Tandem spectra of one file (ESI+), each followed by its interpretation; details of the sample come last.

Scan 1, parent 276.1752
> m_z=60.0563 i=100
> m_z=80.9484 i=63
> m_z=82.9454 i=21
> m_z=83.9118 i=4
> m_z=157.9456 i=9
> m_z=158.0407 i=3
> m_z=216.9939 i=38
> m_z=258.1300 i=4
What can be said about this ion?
Likely inorganic or metal-containing ion. A better scan would help confirm this. Estimated probability 0.78. Retention 19 s.

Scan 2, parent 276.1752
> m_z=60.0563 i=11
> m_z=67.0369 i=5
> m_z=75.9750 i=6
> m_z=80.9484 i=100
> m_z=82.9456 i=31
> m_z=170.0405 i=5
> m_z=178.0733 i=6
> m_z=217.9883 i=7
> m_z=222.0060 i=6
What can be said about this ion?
Likely inorganic or metal-containing ion. A better scan would help confirm this. Estimated probability 0.78. Retention 19 s.

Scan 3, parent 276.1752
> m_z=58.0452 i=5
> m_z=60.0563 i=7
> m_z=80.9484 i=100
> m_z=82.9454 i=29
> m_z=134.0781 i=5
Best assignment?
Likely inorganic or metal-containing ion. A better scan would help confirm this. Estimated probability 0.78. Retention 20 s.

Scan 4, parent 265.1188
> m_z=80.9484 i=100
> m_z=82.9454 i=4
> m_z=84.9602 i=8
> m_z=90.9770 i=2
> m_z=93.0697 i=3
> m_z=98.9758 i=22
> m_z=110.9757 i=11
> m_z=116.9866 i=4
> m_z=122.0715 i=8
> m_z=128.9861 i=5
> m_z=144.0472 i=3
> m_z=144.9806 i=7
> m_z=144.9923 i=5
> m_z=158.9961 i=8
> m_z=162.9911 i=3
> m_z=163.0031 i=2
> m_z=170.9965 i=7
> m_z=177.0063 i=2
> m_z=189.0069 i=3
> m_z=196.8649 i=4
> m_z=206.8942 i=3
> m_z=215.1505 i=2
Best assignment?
Ion formula probably C13H17N2O4+. A better scan would help confirm this. Much of the strong signal is not assigned to this ion. Retention 21 s.

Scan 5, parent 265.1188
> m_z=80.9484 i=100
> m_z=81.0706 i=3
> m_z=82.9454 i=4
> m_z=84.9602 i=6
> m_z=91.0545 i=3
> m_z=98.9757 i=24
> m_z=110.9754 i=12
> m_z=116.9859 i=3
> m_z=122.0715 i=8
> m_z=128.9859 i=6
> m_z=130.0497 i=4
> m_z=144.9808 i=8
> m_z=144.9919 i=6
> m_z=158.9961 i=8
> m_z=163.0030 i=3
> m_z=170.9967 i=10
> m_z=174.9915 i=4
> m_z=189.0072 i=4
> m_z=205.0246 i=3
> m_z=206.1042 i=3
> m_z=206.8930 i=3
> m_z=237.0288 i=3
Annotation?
Ion formula probably C13H17N2O4+. A better scan would help confirm this. Much of the strong signal is not assigned to this ion. Retention 21 s.

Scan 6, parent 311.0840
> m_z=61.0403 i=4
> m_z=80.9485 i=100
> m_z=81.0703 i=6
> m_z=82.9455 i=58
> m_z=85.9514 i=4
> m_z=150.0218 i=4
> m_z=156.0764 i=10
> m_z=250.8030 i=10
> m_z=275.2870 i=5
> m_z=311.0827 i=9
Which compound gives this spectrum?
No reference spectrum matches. Formula: undetermined. Small ions: 156.0764 C6H10N3O2+, 81.0703 C6H9+. Retention 21 s.

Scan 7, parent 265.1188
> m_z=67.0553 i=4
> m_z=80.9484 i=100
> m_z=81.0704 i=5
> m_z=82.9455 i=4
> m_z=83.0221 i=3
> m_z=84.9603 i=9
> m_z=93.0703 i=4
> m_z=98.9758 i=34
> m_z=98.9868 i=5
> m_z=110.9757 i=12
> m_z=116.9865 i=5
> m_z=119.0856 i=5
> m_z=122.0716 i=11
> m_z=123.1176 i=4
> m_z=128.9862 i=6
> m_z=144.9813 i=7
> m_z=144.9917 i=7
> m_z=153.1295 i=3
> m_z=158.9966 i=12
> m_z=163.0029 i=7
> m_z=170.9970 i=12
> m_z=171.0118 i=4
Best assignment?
Ion formula probably C13H17N2O4+. A better scan would help confirm this. Much of the strong signal is not assigned to this ion. Retention 22 s.

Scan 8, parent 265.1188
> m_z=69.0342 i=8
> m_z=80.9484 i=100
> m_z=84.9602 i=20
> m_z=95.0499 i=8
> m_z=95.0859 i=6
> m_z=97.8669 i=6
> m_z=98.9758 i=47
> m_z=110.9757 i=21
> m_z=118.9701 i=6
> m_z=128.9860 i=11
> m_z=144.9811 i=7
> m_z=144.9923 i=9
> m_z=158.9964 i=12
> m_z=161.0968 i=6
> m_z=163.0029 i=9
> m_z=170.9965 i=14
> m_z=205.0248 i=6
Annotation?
Ion formula probably C13H17N2O4+. A better scan would help confirm this. Much of the strong signal is not assigned to this ion. Retention 22 s.

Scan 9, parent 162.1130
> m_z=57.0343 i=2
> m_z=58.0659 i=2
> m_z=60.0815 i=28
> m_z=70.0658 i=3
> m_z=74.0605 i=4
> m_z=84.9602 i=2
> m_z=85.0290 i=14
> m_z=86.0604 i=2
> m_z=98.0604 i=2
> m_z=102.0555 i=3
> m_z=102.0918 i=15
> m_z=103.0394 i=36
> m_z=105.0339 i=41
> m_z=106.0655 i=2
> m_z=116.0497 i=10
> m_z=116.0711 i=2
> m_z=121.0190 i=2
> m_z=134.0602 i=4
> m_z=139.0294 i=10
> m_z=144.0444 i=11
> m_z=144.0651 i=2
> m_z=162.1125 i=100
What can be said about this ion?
Composition C7H16NO3+; not identified further. Estimated probability 0.99. Retention 28 s.
Peak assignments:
  m/z 57.0343 C3H5O+
  m/z 58.0659 C3H8N+
  m/z 60.0815 C3H10N+
  m/z 70.0658 C4H8N+ (C3H8O3 lost)
  m/z 74.0605 C3H8NO+ (C4H8O2 lost)
  m/z 85.0290 C4H5O2+ (C3H11NO lost)
  m/z 86.0604 C4H8NO+ (C3H8O2 lost)
  m/z 98.0604 C5H8NO+ (C2H8O2 lost)
  m/z 102.0555 C4H8NO2+ (C3H8O lost)
  m/z 102.0918 C5H12NO+ (C2H4O2 lost)
  m/z 103.0394 C4H7O3+ (C3H9N lost)
  m/z 116.0711 C5H10NO2+ (C2H6O lost)
  m/z 162.1125 precursor

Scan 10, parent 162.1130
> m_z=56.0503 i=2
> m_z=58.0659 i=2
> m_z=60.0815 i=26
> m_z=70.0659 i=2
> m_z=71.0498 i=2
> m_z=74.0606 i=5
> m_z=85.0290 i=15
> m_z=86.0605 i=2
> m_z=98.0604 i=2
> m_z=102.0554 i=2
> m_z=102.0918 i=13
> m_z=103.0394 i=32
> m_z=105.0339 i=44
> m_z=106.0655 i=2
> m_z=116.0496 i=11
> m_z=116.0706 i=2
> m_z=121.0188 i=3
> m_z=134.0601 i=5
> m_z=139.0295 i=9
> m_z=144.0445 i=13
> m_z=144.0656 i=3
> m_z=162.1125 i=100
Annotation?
Composition C7H16NO3+; not identified further. Estimated probability 0.99. Retention 28 s.
Peak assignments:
  m/z 58.0659 C3H8N+
  m/z 60.0815 C3H10N+
  m/z 70.0659 C4H8N+ (C3H8O3 lost)
  m/z 74.0606 C3H8NO+ (C4H8O2 lost)
  m/z 85.0290 C4H5O2+ (C3H11NO lost)
  m/z 86.0605 C4H8NO+ (C3H8O2 lost)
  m/z 98.0604 C5H8NO+ (C2H8O2 lost)
  m/z 102.0554 C4H8NO2+ (C3H8O lost)
  m/z 102.0918 C5H12NO+ (C2H4O2 lost)
  m/z 103.0394 C4H7O3+ (C3H9N lost)
  m/z 162.1125 precursor

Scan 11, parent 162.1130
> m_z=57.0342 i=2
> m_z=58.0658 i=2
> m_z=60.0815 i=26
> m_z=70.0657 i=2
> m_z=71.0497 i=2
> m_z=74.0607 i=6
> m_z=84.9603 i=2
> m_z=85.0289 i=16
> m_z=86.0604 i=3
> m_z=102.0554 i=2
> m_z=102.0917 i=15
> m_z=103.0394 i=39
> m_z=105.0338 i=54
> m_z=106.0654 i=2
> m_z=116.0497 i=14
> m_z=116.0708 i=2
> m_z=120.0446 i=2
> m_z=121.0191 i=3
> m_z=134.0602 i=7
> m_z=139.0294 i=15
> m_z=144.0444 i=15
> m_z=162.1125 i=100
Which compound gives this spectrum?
Composition C7H16NO3+; not identified further. Retention 29 s.

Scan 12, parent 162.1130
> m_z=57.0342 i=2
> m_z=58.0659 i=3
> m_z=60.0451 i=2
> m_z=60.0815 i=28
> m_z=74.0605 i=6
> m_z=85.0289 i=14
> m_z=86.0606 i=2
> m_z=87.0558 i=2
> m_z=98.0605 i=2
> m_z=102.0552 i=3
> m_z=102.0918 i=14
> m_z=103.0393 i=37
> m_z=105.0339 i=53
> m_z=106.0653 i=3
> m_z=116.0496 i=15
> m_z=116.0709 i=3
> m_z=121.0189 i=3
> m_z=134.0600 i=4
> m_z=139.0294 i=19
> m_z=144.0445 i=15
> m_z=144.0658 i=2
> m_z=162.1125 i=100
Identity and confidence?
Composition C7H16NO3+; not identified further. Retention 30 s.

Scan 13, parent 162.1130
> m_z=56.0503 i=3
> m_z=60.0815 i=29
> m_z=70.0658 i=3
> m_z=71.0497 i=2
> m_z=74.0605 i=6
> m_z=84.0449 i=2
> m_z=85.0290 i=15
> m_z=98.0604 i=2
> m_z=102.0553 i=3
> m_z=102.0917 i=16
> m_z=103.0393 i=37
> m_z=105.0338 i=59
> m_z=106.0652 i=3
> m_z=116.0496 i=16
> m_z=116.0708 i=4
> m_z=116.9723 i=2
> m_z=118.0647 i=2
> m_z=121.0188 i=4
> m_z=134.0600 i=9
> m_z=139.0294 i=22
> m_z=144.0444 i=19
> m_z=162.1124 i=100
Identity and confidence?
Composition C7H16NO3+; not identified further. Retention 30 s.

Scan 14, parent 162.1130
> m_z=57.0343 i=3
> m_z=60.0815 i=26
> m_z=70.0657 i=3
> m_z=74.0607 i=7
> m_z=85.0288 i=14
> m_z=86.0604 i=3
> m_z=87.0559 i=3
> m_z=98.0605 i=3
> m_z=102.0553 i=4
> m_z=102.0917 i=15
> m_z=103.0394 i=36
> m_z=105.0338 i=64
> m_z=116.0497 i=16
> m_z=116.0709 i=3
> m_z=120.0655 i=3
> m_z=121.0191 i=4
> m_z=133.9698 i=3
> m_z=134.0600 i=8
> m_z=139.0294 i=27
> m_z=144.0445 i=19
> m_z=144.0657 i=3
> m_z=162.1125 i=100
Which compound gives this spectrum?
Composition C7H16NO3+; not identified further. Retention 31 s.

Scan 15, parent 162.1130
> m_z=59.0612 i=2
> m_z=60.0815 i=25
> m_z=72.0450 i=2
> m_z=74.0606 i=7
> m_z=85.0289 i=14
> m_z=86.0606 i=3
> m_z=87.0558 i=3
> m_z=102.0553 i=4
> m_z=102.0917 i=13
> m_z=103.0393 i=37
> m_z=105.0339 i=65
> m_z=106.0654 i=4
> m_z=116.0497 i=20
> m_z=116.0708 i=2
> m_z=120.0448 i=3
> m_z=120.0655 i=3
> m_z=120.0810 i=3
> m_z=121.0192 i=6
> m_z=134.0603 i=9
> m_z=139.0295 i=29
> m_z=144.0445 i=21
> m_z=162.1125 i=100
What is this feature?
Composition C7H16NO3+; not identified further. Retention 32 s.

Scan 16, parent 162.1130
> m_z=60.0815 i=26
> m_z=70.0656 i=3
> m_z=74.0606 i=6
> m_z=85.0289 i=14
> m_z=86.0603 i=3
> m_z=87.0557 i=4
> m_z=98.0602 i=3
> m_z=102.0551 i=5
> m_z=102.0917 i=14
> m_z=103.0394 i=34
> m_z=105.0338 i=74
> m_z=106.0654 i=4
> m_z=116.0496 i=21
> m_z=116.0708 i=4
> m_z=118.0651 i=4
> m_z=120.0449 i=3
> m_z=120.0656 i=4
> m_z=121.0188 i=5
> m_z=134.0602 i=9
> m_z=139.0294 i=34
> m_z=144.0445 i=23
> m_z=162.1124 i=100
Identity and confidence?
Composition C7H16NO3+; not identified further. Retention 32 s.

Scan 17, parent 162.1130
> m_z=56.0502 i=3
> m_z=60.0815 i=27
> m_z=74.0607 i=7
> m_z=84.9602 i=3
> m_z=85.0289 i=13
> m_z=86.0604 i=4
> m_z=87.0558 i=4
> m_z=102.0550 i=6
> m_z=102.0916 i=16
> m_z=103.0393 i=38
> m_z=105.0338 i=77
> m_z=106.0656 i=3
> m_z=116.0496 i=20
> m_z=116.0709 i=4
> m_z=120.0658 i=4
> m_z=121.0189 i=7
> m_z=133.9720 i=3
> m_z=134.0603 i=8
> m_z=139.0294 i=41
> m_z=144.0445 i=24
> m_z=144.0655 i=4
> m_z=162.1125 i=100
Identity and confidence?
Composition C7H16NO3+; not identified further. Retention 33 s.

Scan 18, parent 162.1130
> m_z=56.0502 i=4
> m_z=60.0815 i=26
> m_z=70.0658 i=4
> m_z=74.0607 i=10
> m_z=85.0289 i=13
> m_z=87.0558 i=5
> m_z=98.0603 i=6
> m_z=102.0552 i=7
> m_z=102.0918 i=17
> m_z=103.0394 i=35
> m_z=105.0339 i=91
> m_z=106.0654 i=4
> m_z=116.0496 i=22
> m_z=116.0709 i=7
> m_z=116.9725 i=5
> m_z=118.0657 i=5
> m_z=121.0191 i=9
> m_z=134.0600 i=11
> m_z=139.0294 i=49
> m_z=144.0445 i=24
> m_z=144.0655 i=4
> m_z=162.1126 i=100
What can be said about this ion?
Composition C7H16NO3+; not identified further. Retention 33 s.

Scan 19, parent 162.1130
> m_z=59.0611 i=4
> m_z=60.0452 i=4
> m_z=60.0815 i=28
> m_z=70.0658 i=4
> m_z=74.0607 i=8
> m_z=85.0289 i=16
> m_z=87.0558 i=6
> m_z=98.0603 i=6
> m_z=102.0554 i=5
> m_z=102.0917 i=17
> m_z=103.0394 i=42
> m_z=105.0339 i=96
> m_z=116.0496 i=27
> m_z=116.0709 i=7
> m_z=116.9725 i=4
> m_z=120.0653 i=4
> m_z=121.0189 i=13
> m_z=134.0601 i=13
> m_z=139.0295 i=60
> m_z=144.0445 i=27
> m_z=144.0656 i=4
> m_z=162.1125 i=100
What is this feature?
Composition C7H16NO3+; not identified further. Retention 34 s.

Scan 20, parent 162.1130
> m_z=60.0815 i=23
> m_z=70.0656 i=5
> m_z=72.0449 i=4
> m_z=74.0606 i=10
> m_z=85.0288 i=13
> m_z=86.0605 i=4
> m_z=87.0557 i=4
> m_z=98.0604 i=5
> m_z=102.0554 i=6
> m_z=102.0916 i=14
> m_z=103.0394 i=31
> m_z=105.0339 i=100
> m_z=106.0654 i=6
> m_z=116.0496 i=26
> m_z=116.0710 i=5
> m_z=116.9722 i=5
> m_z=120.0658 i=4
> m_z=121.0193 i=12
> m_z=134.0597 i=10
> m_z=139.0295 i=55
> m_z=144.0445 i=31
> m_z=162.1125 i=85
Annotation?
Composition C7H16NO3+; not identified further. Retention 35 s.

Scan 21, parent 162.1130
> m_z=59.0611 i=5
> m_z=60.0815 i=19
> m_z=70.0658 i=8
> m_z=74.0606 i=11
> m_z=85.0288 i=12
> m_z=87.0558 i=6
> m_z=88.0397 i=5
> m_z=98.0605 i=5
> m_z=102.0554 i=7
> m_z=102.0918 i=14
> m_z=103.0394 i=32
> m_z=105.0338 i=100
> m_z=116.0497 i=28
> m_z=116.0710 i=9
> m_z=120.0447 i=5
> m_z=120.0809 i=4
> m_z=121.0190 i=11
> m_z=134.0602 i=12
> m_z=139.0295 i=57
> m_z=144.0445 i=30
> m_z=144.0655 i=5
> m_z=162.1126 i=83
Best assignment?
Composition C7H16NO3+; not identified further. Retention 35 s.

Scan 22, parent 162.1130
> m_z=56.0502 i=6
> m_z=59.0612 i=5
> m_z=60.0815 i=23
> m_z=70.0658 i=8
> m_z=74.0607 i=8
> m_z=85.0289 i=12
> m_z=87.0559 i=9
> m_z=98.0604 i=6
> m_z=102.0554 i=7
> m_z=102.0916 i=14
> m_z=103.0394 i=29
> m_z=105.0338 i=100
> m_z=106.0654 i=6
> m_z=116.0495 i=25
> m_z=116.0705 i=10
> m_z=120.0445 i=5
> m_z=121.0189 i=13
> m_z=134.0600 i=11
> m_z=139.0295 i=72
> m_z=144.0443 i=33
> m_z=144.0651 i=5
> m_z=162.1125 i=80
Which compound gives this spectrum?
Composition C7H16NO3+; not identified further. Retention 36 s.

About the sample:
Source given for the study: chemicals
Instrument: Q Exactive Plus
Preparation in this study: Compound spotted (50 uL, 10 uM), swabbed, extracted immediately in 50% ethanol; LC-MS on Q Exactive Plus, positive mode.
Sample: material: skin swab extract; extract: 50% ethanol; method: positive mode, Q Exactive Plus; setting: one swab; treatment: carnitine spot, 10 uM
Study: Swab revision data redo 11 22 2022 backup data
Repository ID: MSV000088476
